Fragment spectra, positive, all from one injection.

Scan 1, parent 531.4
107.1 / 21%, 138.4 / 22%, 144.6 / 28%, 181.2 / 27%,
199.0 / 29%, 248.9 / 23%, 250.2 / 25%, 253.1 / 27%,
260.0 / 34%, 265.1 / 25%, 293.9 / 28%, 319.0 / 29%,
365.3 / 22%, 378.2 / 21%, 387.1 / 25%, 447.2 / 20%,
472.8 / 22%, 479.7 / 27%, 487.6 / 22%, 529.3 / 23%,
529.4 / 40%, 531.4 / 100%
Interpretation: Tentative composition C27H56NaO8+. Another ion of the same compound would help confirm this. It comes off at 428 s.

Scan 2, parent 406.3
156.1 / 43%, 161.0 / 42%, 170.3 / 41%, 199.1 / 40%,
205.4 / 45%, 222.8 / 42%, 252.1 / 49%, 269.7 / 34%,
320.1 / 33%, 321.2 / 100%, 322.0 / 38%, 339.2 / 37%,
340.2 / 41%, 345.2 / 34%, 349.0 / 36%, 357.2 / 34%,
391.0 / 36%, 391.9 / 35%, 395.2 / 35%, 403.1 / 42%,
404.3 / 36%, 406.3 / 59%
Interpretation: The ion is C23H45NNaO3+. Another ion of the same compound would help confirm this. It comes off at 430 s.

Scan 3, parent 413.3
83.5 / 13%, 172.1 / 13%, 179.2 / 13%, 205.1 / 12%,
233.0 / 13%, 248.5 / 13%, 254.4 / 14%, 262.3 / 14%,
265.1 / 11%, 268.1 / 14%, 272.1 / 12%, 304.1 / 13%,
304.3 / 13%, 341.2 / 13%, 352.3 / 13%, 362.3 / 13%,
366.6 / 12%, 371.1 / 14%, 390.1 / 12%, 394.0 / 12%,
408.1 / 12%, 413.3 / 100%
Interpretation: Tentative composition C24H45O5+. Another ion of the same compound would help confirm this. It comes off at 436 s.

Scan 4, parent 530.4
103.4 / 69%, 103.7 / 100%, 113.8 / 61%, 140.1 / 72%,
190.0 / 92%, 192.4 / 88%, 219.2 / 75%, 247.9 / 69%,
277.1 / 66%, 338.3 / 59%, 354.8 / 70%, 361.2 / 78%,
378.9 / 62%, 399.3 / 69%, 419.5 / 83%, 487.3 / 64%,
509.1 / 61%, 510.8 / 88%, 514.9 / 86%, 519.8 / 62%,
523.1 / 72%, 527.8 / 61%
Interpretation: Tentative composition C32H52NO5+. A better scan would help confirm this. It comes off at 458 s.

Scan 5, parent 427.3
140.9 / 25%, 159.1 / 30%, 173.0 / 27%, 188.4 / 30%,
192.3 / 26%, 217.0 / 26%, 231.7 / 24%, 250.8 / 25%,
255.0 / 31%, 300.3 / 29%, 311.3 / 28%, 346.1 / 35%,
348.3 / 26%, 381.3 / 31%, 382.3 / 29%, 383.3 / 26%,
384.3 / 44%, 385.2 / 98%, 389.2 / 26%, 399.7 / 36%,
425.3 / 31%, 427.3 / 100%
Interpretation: Tentative composition C23H48NaO5+. Another ion of the same compound would help confirm this. It comes off at 470 s.

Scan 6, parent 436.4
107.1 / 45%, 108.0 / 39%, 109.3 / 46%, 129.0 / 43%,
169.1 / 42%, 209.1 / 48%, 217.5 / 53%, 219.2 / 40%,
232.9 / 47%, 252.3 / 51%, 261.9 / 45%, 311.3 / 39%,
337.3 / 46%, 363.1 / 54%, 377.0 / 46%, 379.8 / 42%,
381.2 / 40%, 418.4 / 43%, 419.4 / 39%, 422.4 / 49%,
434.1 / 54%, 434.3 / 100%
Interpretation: Tentative composition C24H54NO5+. A better scan would help confirm this. It comes off at 490 s.

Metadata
Species named by the depositors: Homo sapiens
MS platform: maXis
Study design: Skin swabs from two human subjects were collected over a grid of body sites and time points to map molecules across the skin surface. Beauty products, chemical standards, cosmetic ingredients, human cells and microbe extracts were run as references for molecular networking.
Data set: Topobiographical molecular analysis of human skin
